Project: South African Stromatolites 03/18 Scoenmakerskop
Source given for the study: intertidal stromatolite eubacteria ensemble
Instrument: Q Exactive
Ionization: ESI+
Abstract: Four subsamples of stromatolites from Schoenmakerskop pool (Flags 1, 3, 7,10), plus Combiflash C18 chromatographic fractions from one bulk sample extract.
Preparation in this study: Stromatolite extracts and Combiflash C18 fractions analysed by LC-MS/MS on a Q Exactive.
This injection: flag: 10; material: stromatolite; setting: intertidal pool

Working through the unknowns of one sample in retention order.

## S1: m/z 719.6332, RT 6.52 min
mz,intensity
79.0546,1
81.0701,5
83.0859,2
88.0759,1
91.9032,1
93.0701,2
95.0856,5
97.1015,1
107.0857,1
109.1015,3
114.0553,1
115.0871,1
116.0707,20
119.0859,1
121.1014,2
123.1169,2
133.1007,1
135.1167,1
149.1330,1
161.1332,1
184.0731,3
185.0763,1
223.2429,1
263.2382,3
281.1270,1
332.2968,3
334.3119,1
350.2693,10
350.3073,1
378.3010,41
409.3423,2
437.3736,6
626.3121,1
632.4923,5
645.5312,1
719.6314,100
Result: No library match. Candidate ion formulas, none certain: C44H83N2O5+, score 0.11. Low-mass fragments fit 116.0707 C5H10NO2+, 109.1015 C8H13+, 95.0856 C7H11+, 83.0859 C6H11+, 81.0701 C6H9+.

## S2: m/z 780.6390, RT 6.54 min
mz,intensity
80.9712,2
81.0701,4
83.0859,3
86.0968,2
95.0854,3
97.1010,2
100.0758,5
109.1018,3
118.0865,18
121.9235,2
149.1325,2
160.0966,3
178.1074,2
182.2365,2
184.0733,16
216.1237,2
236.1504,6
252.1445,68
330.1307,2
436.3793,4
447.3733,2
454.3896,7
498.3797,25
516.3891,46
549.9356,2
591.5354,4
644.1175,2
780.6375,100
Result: Best ion formula, uncertain: C46H86NO8+. Confidence 0.62.
Peak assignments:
  81.0701 C6H9+
  95.0854 C7H11+
  100.0758 C5H10NO+
  118.0865 C5H12NO2+
  160.0966 C7H14NO3+
  184.0733 C9H12O4+•
  236.1504 C10H22NO5+
  252.1445 C10H22NO6+
  436.3793 C27H50NO3+
  454.3896 C27H52NO4+
  498.3797 C28H52NO6+
  516.3891 C28H54NO7+
  591.5354 C38H71O4+
  780.6375 C46H86NO8+ (precursor)

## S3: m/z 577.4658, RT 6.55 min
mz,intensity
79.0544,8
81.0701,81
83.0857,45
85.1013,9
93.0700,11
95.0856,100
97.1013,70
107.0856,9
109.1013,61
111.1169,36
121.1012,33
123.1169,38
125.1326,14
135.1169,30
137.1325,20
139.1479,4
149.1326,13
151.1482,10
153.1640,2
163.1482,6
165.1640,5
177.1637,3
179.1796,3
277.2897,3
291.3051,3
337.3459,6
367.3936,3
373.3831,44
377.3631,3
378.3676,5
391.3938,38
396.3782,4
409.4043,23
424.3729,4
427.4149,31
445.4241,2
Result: [M+H]+ of C32H64O8; a weak lead is CC(O)CCCCCCCCCCCCCCCCCCCCCC(O)CCOC1OC(CO)C(O)C(O)C1O or something close to it. A better scan would help confirm this. Confidence 0.59.
Possible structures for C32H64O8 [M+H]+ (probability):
  CC(O)CCCCCCCCCCCCCCCCCCCCCC(O)CCOC1OC(CO)C(O)C(O)C1O: 59%
  none of these: 41%
Peak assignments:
  79.0544 C6H7+
  81.0701 C6H9+
  83.0857 C6H11+
  85.1013 C6H13+
  93.0700 C7H9+
  95.0856 C7H11+
  97.1013 C7H13+
  107.0856 C8H11+
  109.1013 C8H13+
  111.1169 C8H15+
  121.1012 C9H13+
  123.1169 C9H15+
  125.1326 C9H17+
  135.1169 C10H15+
  137.1325 C10H17+
  139.1479 C10H19+
  149.1326 C11H17+
  151.1482 C11H19+
  163.1482 C12H19+
  165.1640 C12H21+
  337.3459 C23H45O+
  409.4043 C27H53O2+
  427.4149 C27H55O3+
